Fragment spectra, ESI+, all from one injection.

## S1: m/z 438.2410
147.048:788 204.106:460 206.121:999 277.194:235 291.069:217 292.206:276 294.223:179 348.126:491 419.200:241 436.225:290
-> Tentative composition C25H32N3O4+. Some main peaks are unassigned, so the spectrum may be mixed. RT 3.6 min.

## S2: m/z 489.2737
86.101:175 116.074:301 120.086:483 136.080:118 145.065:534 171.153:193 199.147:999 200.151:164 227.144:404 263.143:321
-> Tentative composition C25H37N4O6+. RT 3.6 min.

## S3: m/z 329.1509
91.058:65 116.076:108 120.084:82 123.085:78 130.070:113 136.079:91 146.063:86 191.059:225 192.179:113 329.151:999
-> Tentative composition C16H22N2NaO4+. Another ion of the same compound would help confirm this. RT 3.7 min.

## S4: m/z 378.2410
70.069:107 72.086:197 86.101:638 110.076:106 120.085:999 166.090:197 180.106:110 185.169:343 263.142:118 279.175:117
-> The ion is C20H32N3O4+. A better scan would help confirm this. Some main peaks are unassigned, so the spectrum may be mixed. RT 3.7 min.

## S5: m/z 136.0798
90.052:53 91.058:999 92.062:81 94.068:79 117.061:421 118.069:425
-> Losses from the precursor: H2O to 118.069, CH3NO to 91.058. Ranked ion formulas (unconfirmed): C5H14NOS+ (82% of fragment height). The first would be C5H13NOS as [M+H]+. Assuming C5H14NOS+: peaks explained: 118.069 C5H12NS+, 91.058 C4H11S+. RT 3.7 min.

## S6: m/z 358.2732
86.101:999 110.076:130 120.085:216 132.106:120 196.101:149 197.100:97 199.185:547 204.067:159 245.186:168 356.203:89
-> Tentative composition C18H36N3O4+. Some main peaks are unassigned, so the spectrum may be mixed. RT 3.7 min.

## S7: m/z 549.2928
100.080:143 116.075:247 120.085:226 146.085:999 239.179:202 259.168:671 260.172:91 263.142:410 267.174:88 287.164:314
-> Tentative composition C27H41N4O8+. Confidence 0.63. RT 3.8 min.
Peaks: 263.142: C14H19N2O3+

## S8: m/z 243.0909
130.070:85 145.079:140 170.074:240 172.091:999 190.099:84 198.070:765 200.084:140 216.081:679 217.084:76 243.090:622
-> The ion is C12H11N4O2+. May be an in-source fragment. Some main peaks are unassigned, so the spectrum may be mixed. RT 3.8 min.

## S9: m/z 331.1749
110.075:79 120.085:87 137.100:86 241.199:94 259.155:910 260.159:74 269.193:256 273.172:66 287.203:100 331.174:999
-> Ranked ion formulas (unconfirmed): C20H27O2S+ (50% of fragment height). RT 3.8 min.

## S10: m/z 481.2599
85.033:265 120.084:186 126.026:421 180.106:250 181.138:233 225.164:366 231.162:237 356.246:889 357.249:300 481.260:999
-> C21H41N2O8S+; most likely C21H40N2O8S as [M+H]+. No structure assigned. Likely class: Fatty Acyls. A better scan would help confirm this. Confidence 0.89. RT 3.8 min.
Peaks: 120.084: C5H14NS+; 180.106: C7H18NO2S+; 225.164: C17H21+; 231.162: C12H23O4+; 356.246: C19H34NO5+
Structure candidates for C21H40N2O8S [M+H]+, most likely first: 0.18 C[N+](C)(C)CC(CC(=O)[O-])OC(=O)CCCCCCCCCCC(=O)NCCS(=O)(=O)O (in silico); 0.82 not listed

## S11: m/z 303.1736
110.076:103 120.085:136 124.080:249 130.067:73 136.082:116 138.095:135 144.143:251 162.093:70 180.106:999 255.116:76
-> Tentative composition C17H23N2O3+. A better scan would help confirm this. Some main peaks are unassigned, so the spectrum may be mixed. RT 3.8 min.

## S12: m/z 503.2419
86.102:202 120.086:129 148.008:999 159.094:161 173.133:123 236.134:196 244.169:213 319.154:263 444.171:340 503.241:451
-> C21H40N2NaO8S+; most likely C21H40N2O8S as [M+Na]+. No structure assigned. Likely class: Fatty Acyls. A better scan would help confirm this. Confidence 0.86. RT 3.8 min.
Peaks: 120.086: C5H14NS+; 148.008: C4H6NO3S+; 236.134: C10H22NO3S+; 444.171: C18H31NNaO8S+ loss of C3H9N; 503.241: C21H40N2NaO8S+ (precursor)
Structure candidates for C21H40N2O8S [M+Na]+, most likely first: 0.18 C[N+](C)(C)CC(CC(=O)[O-])OC(=O)CCCCCCCCCCC(=O)NCCS(=O)(=O)O (in silico); 0.82 not listed

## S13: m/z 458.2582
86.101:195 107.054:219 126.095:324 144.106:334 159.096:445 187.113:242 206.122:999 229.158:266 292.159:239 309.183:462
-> Tentative composition C26H36NO6+. This spectrum alone may not be enough to confirm it. Some main peaks are unassigned, so the spectrum may be mixed. RT 3.9 min.

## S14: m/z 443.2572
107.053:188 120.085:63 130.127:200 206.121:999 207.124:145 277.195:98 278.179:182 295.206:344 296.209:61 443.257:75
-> Tentative composition C25H35N2O5+. A better scan would help confirm this. Some main peaks are unassigned, so the spectrum may be mixed. RT 3.9 min.

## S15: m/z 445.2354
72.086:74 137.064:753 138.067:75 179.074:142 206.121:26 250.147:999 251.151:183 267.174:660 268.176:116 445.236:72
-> [M+H]+ of C24H32N2O6; best candidate, uncertain: JBIR-94, COc1cc(CCC(=O)NCCCCNC(=O)CCc2ccc(O)c(OC)c2)ccc1O. Likely class: Phenols. Confidence 0.69. RT 3.9 min.
Structure candidates for C24H32N2O6 [M+H]+, most likely first: 0.69 JBIR-94, COc1cc(CCC(=O)NCCCCNC(=O)CCc2ccc(O)c(OC)c2)ccc1O; 0.31 not listed

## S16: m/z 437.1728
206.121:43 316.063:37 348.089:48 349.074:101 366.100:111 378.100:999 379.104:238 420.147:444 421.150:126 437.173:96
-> Losses from the precursor: NH3 to 420.147, C3H9N to 378.100. Ranked ion formulas (unconfirmed): C16H29N4O8S+ (91% of fragment height). RT 4.0 min.

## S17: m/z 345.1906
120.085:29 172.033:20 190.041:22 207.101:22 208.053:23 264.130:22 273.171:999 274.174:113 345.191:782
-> Tentative composition C21H29O2S+. A better scan would help confirm this. Confidence 0.70. RT 4.0 min.
Peaks: 273.171: C18H25S+ loss of C3H4O2; 345.191: C21H29O2S+ (precursor)
Structure candidates for C21H28O2S [M+H]+, most likely first: 0.25 CC(=O)C1CCC2C3CC4SCC5(CCC(=O)C=C45)C3CCC12C; 0.05 CC(=O)C1CCC2C3CC4=C5CC(=O)CCC5(CS4)C3CCC12C; 0.70 not listed

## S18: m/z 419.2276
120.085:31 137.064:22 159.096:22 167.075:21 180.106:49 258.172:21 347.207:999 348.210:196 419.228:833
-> C18H36NaO9+; most likely C18H36O9 as [M+Na]+. No structure assigned. Likely class: Carboxylic acids and derivatives. Confidence 0.89. RT 4.0 min.
Structure candidates for C18H36O9 [M+Na]+, most likely first: 0.06 CCCOCCOCCOCCOCCOCCOCCOCCC(=O)O; 0.04 O=C(O)CCOCCCOCCCOCCCOCCCOCC(O)CO (in silico); 0.04 CC(C)OCCOCCOCCOCCOCCOCCOCCC(=O)O; 0.03 COCCOCCOCCOCCOCCCOCCCOCCC(=O)O (in silico); 0.83 not listed

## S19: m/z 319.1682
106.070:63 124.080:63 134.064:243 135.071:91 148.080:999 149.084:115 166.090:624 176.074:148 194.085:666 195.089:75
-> The ion is C17H23N2O4+. A better scan would help confirm this. Some main peaks are unassigned, so the spectrum may be mixed. RT 4.1 min.

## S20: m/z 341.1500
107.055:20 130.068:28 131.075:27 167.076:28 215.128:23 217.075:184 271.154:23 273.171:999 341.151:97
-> Tentative composition C17H22N2NaO4+. Another ion of the same compound would help confirm this. Some main peaks are unassigned, so the spectrum may be mixed. RT 4.1 min.

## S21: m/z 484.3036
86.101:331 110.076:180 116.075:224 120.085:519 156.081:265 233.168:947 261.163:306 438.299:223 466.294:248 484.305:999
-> Losses from the precursor: H2O to 466.294, CH2O2 to 438.299. RT 4.1 min.

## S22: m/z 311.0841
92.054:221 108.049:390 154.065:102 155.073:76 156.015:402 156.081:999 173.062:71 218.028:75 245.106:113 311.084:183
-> Likely Sulfadimethoxine, COc1cc(NS(=O)(=O)c2ccc(N)cc2)nc(OC)n1 (C12H14N4O4S, [M+H]+). Likely class: Benzene and substituted derivatives. Confidence 0.79. RT 4.1 min.
Peaks: 92.054: C3H10NS+; 108.049: C3H10NOS+; 156.081: C11H10N+; 218.028: C11H8NO2S+ loss of CH7N3O2; 245.106: C12H13N4O2+ loss of H2O2S; 311.084: C12H15N4O4S+ (precursor)
Structure candidates for C12H14N4O4S [M+H]+, most likely first: 0.79 Sulfadimethoxine, COc1cc(NS(=O)(=O)c2ccc(N)cc2)nc(OC)n1; 0.09 sulphamoprine, COc1cc(OC)nc(NS(=O)(=O)c2ccc(N)cc2)n1; 0.05 Sulfadoxine, COc1ncnc(NS(=O)(=O)c2ccc(N)cc2)c1OC; 0.07 not listed

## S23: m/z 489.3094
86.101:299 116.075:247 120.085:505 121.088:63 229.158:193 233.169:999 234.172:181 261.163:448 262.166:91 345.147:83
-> C26H41N4O5+; most likely C26H40N4O5 as [M+H]+. No structure assigned. Some main peaks are unassigned, so the spectrum may be mixed. RT 4.1 min.

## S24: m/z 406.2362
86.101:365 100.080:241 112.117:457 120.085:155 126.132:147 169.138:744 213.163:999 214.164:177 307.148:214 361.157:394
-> Tentative composition C21H32N3O5+. A better scan would help confirm this. Some main peaks are unassigned, so the spectrum may be mixed. RT 4.1 min.

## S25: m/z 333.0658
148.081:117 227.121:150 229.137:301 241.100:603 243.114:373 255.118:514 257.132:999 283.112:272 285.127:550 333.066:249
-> Tentative composition C12H14N4NaO4S+. A better scan would help confirm this. Some main peaks are unassigned, so the spectrum may be mixed. RT 4.1 min.

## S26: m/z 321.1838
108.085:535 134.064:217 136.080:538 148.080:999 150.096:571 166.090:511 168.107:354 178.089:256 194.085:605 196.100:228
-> Tentative composition C17H25N2O4+. This spectrum alone may not be enough to confirm it. Some main peaks are unassigned, so the spectrum may be mixed. RT 4.2 min.

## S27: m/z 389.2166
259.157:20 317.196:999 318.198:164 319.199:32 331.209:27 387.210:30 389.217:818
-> Tentative composition C17H34NaO8+. Confidence 0.80. RT 4.2 min.
Structure candidates for C17H34O8 [M+Na]+, most likely first: 0.37 CCCCOCCOCCOCCOCCOCCOCCC(=O)O; 0.63 not listed

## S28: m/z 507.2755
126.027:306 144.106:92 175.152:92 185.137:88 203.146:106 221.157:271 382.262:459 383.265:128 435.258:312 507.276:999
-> Tentative composition C23H43N2O8S+. Confidence 0.51. RT 4.2 min.
Peaks: 185.137: C11H21S+; 221.157: C11H25O2S+; 435.258: C20H39N2O6S+ loss of C3H4O2; 507.276: C23H43N2O8S+ (precursor)

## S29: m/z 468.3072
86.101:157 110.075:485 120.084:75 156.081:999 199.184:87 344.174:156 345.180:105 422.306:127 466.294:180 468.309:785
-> Tentative composition C24H42N3O6+. A better scan would help confirm this. Confidence 0.73. RT 4.2 min.
Peaks: 156.081: C11H10N+; 422.306: C23H40N3O4+ loss of CH2O2; 468.309: C24H42N3O6+ (precursor)

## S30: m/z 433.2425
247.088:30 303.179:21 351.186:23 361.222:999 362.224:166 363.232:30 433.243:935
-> C19H38NaO9+; most likely C19H38O9 as [M+Na]+. No structure assigned. Likely class: Carboxylic acids and derivatives. Confidence 0.72. RT 4.3 min.
Structure candidates for C19H38O9 [M+Na]+, most likely first: 0.23 CCCCOCCOCCOCCOCCOCCOCCOCCC(=O)O; 0.77 not listed

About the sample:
Organism or sample type: Mus musculus
MS platform: impact
Latitude and longitude as deposited: 32.84 N, 117.26 W
Time: day 24 post-infection
Treatment: Trypanosoma cruzi infection (CL+Luc)
Method: LC-MS C18 positive ESI, maXis Impact
Health: Chagas disease (infected)
Extract: 50% methanol
Material: feces
Infection phase: post
Keywords: Chagas, fecal, Trypanosoma cruzi
